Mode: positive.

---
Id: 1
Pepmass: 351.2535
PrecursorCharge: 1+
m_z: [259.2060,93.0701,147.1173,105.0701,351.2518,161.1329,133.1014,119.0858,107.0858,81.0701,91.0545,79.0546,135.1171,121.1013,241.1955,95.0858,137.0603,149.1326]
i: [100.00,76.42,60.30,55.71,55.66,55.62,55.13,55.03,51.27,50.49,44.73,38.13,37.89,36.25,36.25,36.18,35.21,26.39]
assignment: ["C18H27O+ (C3H8O3 lost)","C7H9+","C11H15+","C8H9+","precursor","C12H17+","C10H13+","C9H11+","C8H11+","C6H9+","C7H7+","C6H7+","C10H15+","C9H13+","C18H25+","C7H11+","C8H9O2+","C11H17+"]
ID: A weak lead: MG 18:4, C21H34O4, [M+H]+. Elutes at 677 s.

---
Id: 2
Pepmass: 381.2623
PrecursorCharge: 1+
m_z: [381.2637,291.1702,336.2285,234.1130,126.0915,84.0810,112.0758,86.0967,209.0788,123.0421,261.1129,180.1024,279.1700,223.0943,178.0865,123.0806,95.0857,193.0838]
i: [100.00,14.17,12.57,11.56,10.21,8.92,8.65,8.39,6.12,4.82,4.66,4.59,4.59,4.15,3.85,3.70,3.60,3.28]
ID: Small ions: 126.0915 C7H12NO+, 123.0806 C8H11O+, 112.0758 C6H10NO+, 95.0857 C7H11+, 86.0967 C5H12N+, 84.0810 C5H10N+. Commonly read as 86.0967 (leucine or isoleucine immonium), 84.0810 (lysine or pipecolate immonium), though other structures fit. Formula: undetermined. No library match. Elutes at 705 s.

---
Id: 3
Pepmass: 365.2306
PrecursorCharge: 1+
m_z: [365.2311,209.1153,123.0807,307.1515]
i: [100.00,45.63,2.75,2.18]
assignment: ["precursor","C10H18NaO3+","C8H11O+","C15H24NaO5+ (C4H10 lost)"]
ID: Tentative composition C19H34NaO5+. Elutes at 702 s.

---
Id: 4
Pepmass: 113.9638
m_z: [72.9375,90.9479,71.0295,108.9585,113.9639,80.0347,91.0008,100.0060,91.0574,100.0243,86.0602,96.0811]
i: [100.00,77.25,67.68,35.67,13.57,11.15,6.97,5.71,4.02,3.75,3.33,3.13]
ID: Probably not a sample metabolite as such: iron adduct ion, FeC2H4NO+. Elutes at 701 s.

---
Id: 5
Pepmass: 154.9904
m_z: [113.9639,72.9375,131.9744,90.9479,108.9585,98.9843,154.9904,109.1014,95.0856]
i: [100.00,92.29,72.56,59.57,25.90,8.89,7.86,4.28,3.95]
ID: Reads as inorganic or metal-containing ion. Elutes at 678 s.

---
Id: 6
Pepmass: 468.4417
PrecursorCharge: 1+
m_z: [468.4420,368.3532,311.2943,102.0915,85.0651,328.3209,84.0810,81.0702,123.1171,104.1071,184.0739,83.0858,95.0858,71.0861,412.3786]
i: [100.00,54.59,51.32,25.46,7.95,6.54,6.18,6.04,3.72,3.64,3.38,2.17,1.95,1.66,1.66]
assignment: ["precursor","C23H46NO2+","C20H39O2+","C5H12NO+","C5H9O+","C20H42NO2+","C5H10N+","C6H9+","C9H15+","C5H14NO+",null,null,null,null,null]
ID: [M+H]+ of C29H57NO3; probably CCCCCCCCCCCCCCCCCC(=O)OCCN1C(C)(C)CC(O)CC1(C)C or a near isomer. Elutes at 701 s.
Ranked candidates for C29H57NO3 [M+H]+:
CCCCCCCCCCCCCCCCCC(=O)OCCN1C(C)(C)CC(O)CC1(C)C: 70%
other: 30%

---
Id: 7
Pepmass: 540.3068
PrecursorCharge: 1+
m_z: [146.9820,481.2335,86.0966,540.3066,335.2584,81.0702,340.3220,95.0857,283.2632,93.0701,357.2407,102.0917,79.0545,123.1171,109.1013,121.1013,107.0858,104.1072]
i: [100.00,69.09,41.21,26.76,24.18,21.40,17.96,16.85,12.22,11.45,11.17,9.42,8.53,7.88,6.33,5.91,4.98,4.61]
assignment: ["C2H5NaO4P+","C23H39NaO7P+ (C3H9N lost)","C5H12N+","precursor","C21H35O3+","C6H9+","C21H42NO2+","C7H11+","C18H35O2+","C7H9+",null,"C5H12NO+","C6H7+","C9H15+","C8H13+","C9H13+","C8H11+","C5H14NO+"]
ID: A weak lead: LPC 18:3, C26H48NO7P, [M+Na]+. Elutes at 684 s.

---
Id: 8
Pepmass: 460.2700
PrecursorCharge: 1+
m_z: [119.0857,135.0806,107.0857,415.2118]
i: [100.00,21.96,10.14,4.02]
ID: Formula candidates: C26H38NO6+ (score 0.88, explains 100%). Under C26H38NO6+: fragments: 415.2118 C24H31O6+, 135.0806 C9H11O+, 119.0857 C9H11+, 107.0857 C8H11+. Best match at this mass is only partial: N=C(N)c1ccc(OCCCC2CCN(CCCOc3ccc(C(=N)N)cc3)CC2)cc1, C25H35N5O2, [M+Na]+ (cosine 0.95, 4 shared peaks). Elutes at 672 s.

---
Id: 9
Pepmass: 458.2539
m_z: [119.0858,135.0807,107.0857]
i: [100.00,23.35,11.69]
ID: Formula candidates: C26H36NO6+ (score 0.85, explains 96%). Under C26H36NO6+: assigned ions: 135.0807 C9H11O+, 119.0858 C9H11+, 107.0857 C8H11+. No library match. Elutes at 674 s.

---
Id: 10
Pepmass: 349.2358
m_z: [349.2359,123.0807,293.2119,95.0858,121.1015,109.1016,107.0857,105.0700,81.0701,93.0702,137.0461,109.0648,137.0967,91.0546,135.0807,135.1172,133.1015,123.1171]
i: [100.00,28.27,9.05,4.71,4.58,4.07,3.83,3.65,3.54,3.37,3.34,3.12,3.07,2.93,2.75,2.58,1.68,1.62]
assignment: ["precursor","C8H11O+","C18H29O3+ (CH5NaO lost)","C7H11+","C9H13+","C8H13+","C8H11+","C8H9+","C6H9+","C7H9+",null,"C7H9O+","C9H13O+","C7H7+","C9H11O+","C10H15+","C10H13+","C9H15+"]
ID: Tentative composition C19H34NaO4+. Elutes at 723 s.

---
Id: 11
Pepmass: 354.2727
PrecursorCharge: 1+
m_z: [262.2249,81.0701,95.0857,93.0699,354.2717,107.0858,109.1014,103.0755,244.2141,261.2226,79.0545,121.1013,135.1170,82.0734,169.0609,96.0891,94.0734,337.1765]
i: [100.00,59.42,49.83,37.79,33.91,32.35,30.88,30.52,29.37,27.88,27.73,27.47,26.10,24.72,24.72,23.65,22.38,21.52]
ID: Tentative composition C21H37O4+. The selected precursor is its M+1 isotope peak. Elutes at 717 s.

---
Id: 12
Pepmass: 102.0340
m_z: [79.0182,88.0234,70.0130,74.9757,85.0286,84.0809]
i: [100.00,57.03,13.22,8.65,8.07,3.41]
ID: Formula: undetermined. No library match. Elutes at 720 s.

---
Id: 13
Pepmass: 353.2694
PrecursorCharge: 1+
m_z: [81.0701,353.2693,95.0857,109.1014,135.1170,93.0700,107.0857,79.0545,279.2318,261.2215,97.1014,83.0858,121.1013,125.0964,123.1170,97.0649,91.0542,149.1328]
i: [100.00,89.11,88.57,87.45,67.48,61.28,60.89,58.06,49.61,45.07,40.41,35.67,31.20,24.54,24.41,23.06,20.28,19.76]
assignment: ["C6H9+","precursor","C7H11+","C8H13+","C10H15+","C7H9+","C8H11+","C6H7+","C18H31O2+ (C3H6O2 lost)","C18H29O+ (C3H8O3 lost)","C7H13+","C6H11+","C9H13+","C8H13O+","C9H15+","C6H9O+","C7H7+","C11H17+"]
ID: A weak lead: MG 18:3, C21H36O4, [M+H]+. Elutes at 732 s.

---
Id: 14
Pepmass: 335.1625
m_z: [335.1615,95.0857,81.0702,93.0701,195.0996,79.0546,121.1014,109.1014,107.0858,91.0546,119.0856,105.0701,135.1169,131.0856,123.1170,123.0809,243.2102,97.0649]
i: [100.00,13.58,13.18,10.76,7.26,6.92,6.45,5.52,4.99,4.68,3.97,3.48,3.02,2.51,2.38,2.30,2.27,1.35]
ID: Small ions: 135.1169 C10H15+, 131.0856 C10H11+, 123.1170 C9H15+, 123.0809 C8H11O+, 121.1014 C9H13+, 119.0856 C9H11+, 109.1014 C8H13+, 107.0858 C8H11+, 105.0701 C8H9+, 97.0649 C6H9O+, 95.0857 C7H11+, 93.0701 C7H9+, 91.0546 C7H7+, 81.0702 C6H9+, 79.0546 C6H7+. Commonly read as 91.0546 (benzyl or tropylium), though other structures fit. Formula candidates: C20H24NaO3+ (score 0.10, explains 94%). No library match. Elutes at 686 s.

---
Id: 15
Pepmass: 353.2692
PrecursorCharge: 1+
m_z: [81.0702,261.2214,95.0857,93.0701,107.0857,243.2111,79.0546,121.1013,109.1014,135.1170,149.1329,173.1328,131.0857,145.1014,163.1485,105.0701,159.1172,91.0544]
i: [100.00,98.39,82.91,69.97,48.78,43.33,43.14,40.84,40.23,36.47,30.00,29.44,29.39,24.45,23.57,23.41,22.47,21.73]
assignment: ["C6H9+","C18H29O+ (C3H8O3 lost)","C7H11+","C7H9+","C8H11+","C18H27+","C6H7+","C9H13+","C8H13+","C10H15+","C11H17+","C13H17+","C10H11+","C11H13+","C12H19+","C8H9+","C12H15+","C7H7+"]
ID: A weak lead: MG 18:3, C21H36O4, [M+H]+. Elutes at 698 s.

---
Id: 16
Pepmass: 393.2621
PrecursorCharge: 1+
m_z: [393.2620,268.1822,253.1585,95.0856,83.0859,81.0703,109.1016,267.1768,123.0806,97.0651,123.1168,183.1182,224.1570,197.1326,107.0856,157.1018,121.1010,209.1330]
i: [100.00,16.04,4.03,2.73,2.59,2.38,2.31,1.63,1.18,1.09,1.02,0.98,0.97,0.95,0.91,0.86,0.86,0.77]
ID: Small ions: 157.1018 C12H13+, 123.1168 C9H15+, 121.1010 C9H13+, 109.1016 C8H13+, 107.0856 C8H11+, 97.0651 C6H9O+, 95.0856 C7H11+, 83.0859 C6H11+, 81.0703 C6H9+. Formula: undetermined. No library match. Elutes at 700 s.

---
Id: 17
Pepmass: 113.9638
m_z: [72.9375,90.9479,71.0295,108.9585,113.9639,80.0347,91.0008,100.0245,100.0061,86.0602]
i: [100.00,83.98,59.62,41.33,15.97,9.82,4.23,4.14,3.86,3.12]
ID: Probably not a sample metabolite as such: iron adduct ion, FeC2H4NO+. Elutes at 676 s.

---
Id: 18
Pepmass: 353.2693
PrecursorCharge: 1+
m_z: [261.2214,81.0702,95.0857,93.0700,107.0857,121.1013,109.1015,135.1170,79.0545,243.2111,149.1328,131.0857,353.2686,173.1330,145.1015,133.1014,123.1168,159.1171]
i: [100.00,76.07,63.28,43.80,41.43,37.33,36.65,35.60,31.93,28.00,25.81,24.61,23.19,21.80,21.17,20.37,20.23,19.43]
assignment: ["C18H29O+ (C3H8O3 lost)","C6H9+","C7H11+","C7H9+","C8H11+","C9H13+","C8H13+","C10H15+","C6H7+","C18H27+","C11H17+","C10H11+","precursor","C13H17+","C11H13+","C10H13+","C9H15+","C12H15+"]
ID: A weak lead: MG 18:3, C21H36O4, [M+H]+. Elutes at 675 s.

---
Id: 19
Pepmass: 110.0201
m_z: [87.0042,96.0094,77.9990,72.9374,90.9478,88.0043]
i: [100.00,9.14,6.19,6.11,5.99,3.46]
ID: Probably not a sample metabolite as such: magnesium adduct ion, MgC2H4N3O+. Elutes at 728 s.

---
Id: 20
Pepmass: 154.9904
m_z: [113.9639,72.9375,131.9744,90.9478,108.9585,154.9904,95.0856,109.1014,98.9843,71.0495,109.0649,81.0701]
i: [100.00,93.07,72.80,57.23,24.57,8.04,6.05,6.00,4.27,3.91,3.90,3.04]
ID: Reads as inorganic or metal-containing ion. Elutes at 704 s.

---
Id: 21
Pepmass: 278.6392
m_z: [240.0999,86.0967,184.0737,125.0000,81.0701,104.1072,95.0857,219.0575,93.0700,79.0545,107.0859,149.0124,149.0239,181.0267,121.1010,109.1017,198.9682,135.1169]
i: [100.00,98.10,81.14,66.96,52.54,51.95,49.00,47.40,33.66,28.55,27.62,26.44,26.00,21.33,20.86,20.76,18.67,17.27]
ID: Formula: undetermined. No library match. Elutes at 685 s.

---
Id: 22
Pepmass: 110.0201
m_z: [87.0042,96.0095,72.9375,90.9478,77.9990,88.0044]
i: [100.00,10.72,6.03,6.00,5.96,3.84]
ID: Probably not a sample metabolite as such: magnesium adduct ion, MgC2H4N3O+. Elutes at 689 s.

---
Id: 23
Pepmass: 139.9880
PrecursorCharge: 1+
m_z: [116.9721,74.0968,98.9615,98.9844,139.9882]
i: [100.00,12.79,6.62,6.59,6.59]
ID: Reads as inorganic or metal-containing ion. Elutes at 722 s.

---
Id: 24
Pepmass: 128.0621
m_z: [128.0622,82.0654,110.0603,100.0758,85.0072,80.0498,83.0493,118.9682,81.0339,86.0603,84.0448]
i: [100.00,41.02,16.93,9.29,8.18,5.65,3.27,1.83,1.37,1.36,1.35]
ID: Formula: undetermined. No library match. Elutes at 676 s.

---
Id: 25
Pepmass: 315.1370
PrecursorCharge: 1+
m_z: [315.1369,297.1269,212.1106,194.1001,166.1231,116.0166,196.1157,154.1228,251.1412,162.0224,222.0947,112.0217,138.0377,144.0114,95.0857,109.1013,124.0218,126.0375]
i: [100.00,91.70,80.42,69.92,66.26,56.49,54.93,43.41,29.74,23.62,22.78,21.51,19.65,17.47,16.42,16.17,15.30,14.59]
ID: Precursor loses H2O to 297.1269. Small ions: 166.1231 C10H16NO+, 109.1013 C8H13+, 95.0857 C7H11+. Formula candidates: C14H23N2O4S+ (score 0.40, explains 95%). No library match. Elutes at 713 s.

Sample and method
Organism listed for the study: Solanum lycopersicum
Instrument: Q Exactive
Preparation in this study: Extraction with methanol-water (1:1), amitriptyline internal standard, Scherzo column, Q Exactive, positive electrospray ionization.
Run details: method: Scherzo column, positive ESI, Q Exactive; extract: methanol-water (1:1)
Study: Tomato Endophyte Positive Mode
Keywords: Tomato, Endophyte
Repository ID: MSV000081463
